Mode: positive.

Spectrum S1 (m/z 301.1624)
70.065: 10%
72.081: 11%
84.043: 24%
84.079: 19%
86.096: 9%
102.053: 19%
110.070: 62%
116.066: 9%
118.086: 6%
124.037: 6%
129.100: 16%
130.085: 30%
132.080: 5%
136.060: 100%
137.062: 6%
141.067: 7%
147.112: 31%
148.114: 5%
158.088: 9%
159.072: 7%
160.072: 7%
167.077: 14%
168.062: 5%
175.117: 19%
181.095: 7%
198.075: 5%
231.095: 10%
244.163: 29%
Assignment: By mass alone: 132.080 C9H10N+, 118.086 C5H12NO2+, 102.053 C4H8NO2+, 86.096 C5H12N+, 84.079 C5H10N+, 72.081 C4H10N+, 70.065 C4H8N+. Possible markers: 84.079 (lysine or pipecolate immonium). RT 0.4 min.

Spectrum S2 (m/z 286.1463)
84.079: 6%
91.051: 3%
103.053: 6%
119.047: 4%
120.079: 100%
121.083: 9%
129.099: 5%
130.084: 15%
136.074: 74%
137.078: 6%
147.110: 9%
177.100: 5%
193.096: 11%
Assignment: By mass alone: 147.110 C6H15N2O2+, 84.079 C5H10N+. RT 2.2 min.

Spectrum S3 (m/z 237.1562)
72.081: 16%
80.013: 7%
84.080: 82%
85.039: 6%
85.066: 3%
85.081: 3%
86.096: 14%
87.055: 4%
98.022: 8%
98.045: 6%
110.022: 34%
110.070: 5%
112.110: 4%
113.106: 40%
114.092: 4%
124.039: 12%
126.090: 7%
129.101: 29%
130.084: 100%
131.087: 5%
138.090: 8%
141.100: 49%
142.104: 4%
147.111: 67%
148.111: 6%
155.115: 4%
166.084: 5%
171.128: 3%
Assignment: By mass alone: 148.111 C10H14N+, 147.111 C6H15N2O2+, 113.106 C6H13N2+, 86.096 C5H12N+, 85.039 C3H5N2O+, 84.080 C5H10N+, 72.081 C4H10N+. Possible markers: 84.080 (lysine or pipecolate immonium). RT 0.6 min.

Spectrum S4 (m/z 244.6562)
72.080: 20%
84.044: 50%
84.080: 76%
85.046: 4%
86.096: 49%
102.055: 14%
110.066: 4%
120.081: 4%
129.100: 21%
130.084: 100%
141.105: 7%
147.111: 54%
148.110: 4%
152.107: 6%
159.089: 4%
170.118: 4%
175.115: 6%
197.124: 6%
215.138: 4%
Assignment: Unknown. RT 0.6 min.

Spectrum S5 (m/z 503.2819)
84.045: 13% C4H6NO+
86.095: 30% C5H12N+
101.069: 21%
129.065: 12% C5H9N2O2+
140.069: 75% C7H10NO2+
145.097: 15% C6H13N2O2+
157.094: 14%
157.131: 35% C8H17N2O+
173.090: 20% C7H13N2O3+
184.106: 54% C8H14N3O2+
185.090: 29% C8H13N2O3+
185.126: 18% C9H17N2O2+
194.088: 31%
195.074: 44% C9H11N2O3+
202.117: 38% C8H16N3O3+
203.136: 27% C9H19N2O3+
212.100: 100% C9H14N3O3+
213.089: 24% C14H13O2+
230.110: 65% C9H16N3O4+
238.121: 16% C16H16NO+
240.096: 12% C10H14N3O4+
265.125: 33%
266.111: 28% C12H16N3O4+
283.138: 72%
301.148: 54% C12H21N4O5+
396.221: 17% C18H30N5O5+
485.270: 36% C21H37N6O7+ (H2O lost)
503.279: 12% C21H39N6O8+ precursor
Assignment: Likely formula C21H38N6O8 ([M+H]+, ion C21H39N6O8+). Class: Carboxylic acids and derivatives. Estimated probability 0.86. RT 1.3 min.
Candidates for C21H38N6O8 [M+H]+, with the chance of each: 13% CC(C)CC(NC(=O)C(C)NC(=O)C(NC(=O)C(N)CCC(N)=O)C(C)O)C(=O)NC(C)C(=O)O (in silico); 87% none of these

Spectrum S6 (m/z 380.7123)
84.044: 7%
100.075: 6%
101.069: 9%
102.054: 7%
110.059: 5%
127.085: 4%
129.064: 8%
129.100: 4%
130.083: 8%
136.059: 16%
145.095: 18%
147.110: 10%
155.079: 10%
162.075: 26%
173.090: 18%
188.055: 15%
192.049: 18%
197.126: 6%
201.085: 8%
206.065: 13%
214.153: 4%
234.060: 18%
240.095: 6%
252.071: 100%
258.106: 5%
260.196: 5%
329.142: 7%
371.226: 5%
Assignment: By mass alone: 147.110 C6H15N2O2+, 102.054 C4H8NO2+, 101.069 C4H9N2O+, 84.044 C4H6NO+. RT 0.7 min.

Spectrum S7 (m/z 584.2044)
130.029: 4%
147.057: 32% C5H11N2OS+
149.073: 19% C5H13N2OS+
177.031: 13%
181.046: 6%
231.042: 31%
232.043: 5%
254.060: 8%
268.080: 4%
293.097: 7%
296.071: 6%
306.077: 5%
308.077: 5%
325.099: 100%
326.101: 14%
327.097: 14%
335.084: 4%
362.084: 6%
379.109: 15%
436.133: 8%
437.151: 16%
454.143: 27%
455.143: 13%
456.145: 4%
509.181: 7%
566.197: 14%
567.194: 4%
584.207: 6%
Assignment: Ion formula probably C21H38N5O10S2+. Estimated probability 0.52. RT 1.7 min.

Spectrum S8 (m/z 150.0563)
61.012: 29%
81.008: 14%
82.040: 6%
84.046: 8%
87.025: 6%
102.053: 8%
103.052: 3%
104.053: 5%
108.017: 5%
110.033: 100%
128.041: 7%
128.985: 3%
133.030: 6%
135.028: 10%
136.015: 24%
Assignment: Ion formula probably C5H12NO2S+. Much of the strong signal is not assigned to this ion. RT 0.3 min.

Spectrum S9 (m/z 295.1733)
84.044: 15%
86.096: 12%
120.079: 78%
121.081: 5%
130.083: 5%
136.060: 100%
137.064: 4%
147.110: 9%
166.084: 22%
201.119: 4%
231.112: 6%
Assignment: By mass alone: 147.110 C6H15N2O2+, 86.096 C5H12N+, 84.044 C4H6NO+. RT 1.1 min.

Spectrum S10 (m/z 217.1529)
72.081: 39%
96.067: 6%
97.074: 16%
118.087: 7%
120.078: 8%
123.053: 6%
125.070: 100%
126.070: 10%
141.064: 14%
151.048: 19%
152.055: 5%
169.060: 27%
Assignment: Composition C10H21N2O3+; not identified further. A better scan would help confirm this. Much of the strong signal is not assigned to this ion. RT 0.5 min.

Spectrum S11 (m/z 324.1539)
113.070: 5% C5H9N2O+
120.079: 100% C8H10N+
121.083: 7%
131.049: 4%
131.079: 16% C5H11N2O2+
144.080: 4%
149.059: 6% C9H9O2+
159.074: 4% C6H11N2O3+
166.084: 73% C9H12NO2+
167.088: 8%
172.074: 5% C11H10NO+
189.100: 5% C11H13N2O+
207.111: 13% C11H15N2O2+
235.105: 4%
253.116: 14% C12H17N2O4+ (C3H5NO lost)
Assignment: [M+H]+ of C15H21N3O5; probably Ala-Ser-Phe, CC(N)C(=O)NC(CO)C(=O)NC(Cc1ccccc1)C(=O)O or a near isomer. Class: Polypeptides. Estimated probability 0.77. RT 1.3 min.
Candidates for C15H21N3O5 [M+H]+, with the chance of each: 77% Ala-Ser-Phe, CC(N)C(=O)NC(CO)C(=O)NC(Cc1ccccc1)C(=O)O; 23% none of these

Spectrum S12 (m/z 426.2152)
70.067: 9%
84.041: 5%
84.079: 12% C5H10N+
129.100: 10% C6H13N2O+
135.064: 7%
136.073: 97%
137.075: 11%
141.102: 13% C7H13N2O+
147.109: 16%
155.082: 8%
160.073: 13%
169.097: 25% C8H13N2O2+
178.085: 26% C10H12NO2+
195.075: 15% C9H11N2O3+
212.103: 10%
218.148: 11% C9H20N3O3+
223.106: 100% C11H15N2O3+
224.105: 19% C15H14NO+
233.091: 7% C12H13N2O3+
249.086: 6% C12H13N2O4+
251.099: 7%
252.134: 15%
266.111: 8% C12H16N3O4+
270.145: 16% C17H20NO2+
319.195: 13%
322.138: 7% C20H20NO3+
366.177: 6% C21H24N3O3+ (CH4N2O lost)
372.222: 6%
Assignment: Tentatively Tryptophan, NC(Cc1c[nH]c2ccccc12)C(=O)O (C11H12N2O2, [2M+NH4]+). Another ion of the same compound would help confirm this. Estimated probability 0.54. RT 0.9 min.

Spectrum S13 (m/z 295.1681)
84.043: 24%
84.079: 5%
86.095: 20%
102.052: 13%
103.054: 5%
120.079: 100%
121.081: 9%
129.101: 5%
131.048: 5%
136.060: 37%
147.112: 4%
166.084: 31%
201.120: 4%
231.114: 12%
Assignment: By mass alone: 86.095 C5H12N+. Possible markers: 86.095 (leucine or isoleucine immonium). Candidate ion formulas, none certain: C12H27N2O4S+ (88% of fragment height). RT 1.1 min.

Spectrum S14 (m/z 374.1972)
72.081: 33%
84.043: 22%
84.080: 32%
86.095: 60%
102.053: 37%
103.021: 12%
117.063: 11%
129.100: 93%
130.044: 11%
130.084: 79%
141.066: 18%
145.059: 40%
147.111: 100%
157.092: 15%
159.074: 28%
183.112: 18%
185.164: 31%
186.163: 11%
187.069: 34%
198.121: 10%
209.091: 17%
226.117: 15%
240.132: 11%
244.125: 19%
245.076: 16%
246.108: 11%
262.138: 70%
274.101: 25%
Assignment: By mass alone: 117.063 C4H9N2O2+, 102.053 C4H8NO2+, 86.095 C5H12N+, 84.080 C5H10N+, 72.081 C4H10N+. Possible markers: 86.095 (leucine or isoleucine immonium), 84.080 (lysine or pipecolate immonium). RT 0.5 min.

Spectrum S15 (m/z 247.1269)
72.081: 8% C4H10N+
84.043: 15% C4H6NO+
110.070: 4%
116.070: 4%
119.034: 4%
130.048: 4%
136.060: 100% C4H10NO4+
156.100: 5% C8H14NO2+ (C2H5NO3 lost)
184.096: 18% C9H14NO3+ (CH5NO2 lost)
Assignment: Likely formula C10H18N2O5 ([M+H]+, ion C10H19N2O5+). A better scan would help confirm this. Estimated probability 0.77. RT 0.5 min.
Candidates for C10H18N2O5 [M+H]+, with the chance of each: 32% gamma-glutamylvaline, CC(C)C(NC(=O)CCC(N)C(=O)O)C(=O)O; 4% 2-amino-5-[[(1S)-1-carboxybutyl]amino]-5-oxopentanoic acid, CCCC(NC(=O)CCC(N)C(=O)O)C(=O)O; 64% none of these

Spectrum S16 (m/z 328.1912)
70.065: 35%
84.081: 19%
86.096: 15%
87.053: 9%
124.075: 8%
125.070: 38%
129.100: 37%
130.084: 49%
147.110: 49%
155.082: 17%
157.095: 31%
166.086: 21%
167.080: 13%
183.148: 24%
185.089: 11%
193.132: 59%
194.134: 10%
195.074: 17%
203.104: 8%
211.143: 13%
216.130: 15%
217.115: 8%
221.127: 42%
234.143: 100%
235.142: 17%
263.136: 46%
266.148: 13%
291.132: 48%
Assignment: By mass alone: 147.110 C6H15N2O2+, 87.053 C3H7N2O+, 86.096 C5H12N+, 84.081 C5H10N+, 70.065 C4H8N+. Possible markers: 86.096 (leucine or isoleucine immonium), 84.081 (lysine or pipecolate immonium), 70.065 (proline immonium). RT 1.1 min.

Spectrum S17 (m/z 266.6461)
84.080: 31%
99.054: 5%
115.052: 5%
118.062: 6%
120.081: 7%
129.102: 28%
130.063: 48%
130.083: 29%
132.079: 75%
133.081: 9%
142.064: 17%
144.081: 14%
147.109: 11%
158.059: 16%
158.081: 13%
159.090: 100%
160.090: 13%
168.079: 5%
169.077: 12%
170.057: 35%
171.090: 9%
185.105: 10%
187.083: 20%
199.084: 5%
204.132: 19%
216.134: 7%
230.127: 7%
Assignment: No confident match or formula. RT 0.9 min.

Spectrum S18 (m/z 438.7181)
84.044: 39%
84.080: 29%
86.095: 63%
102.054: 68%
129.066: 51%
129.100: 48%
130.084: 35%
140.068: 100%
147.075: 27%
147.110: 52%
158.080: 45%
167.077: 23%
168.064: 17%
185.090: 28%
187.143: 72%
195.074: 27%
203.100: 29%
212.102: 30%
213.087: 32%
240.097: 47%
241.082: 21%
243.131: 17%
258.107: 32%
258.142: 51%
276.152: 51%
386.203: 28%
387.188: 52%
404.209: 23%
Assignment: By mass alone: 147.110 C6H15N2O2+, 102.054 C4H8NO2+, 86.095 C5H12N+, 84.080 C5H10N+, 84.044 C4H6NO+. Possible markers: 86.095 (leucine or isoleucine immonium), 84.080 (lysine or pipecolate immonium), 84.044 (glutamate or glutamine fragment). RT 0.6 min.

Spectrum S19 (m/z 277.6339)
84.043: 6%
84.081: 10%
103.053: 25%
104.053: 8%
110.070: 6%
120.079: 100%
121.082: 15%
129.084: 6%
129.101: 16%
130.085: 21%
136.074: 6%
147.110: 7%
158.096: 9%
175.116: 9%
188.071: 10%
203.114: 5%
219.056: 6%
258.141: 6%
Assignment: Unknown. RT 0.8 min.

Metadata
Sample origin: Mus musculus
MS platform: impact
Method: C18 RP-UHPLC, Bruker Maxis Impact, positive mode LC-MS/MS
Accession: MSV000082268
